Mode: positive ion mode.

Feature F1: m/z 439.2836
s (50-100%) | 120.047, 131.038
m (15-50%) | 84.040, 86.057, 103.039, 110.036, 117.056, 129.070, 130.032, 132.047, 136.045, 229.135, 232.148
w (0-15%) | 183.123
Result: Small ions: 129.070 C10H9+, 103.039 C4H7O3+. No formula scored well. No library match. Observed at 3.8 min.

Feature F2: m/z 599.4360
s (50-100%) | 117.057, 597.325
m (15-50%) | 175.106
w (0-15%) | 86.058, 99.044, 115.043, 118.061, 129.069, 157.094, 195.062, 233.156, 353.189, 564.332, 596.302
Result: Small ions: 129.069 C10H9+, 99.044 C5H7O2+. No formula scored well. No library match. Observed at 4.4 min.

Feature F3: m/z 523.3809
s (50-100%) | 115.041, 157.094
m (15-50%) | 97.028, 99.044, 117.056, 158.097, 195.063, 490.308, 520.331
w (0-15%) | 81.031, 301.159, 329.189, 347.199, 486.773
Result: Small ions: 99.044 C5H7O2+. No formula scored well. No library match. Observed at 4.9 min.

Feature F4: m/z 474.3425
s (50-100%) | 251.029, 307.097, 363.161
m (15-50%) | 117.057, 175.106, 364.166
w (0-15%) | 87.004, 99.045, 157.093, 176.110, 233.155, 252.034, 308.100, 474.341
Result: Small ions: 99.045 C5H7O2+. No formula scored well. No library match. Observed at 5.5 min.

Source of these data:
Source: Paenibacillus
Acquired on: impact HD
Material: bacterial culture extract
Medium: Nutrient Broth
Treatment: no additive
Time: 96 h
Data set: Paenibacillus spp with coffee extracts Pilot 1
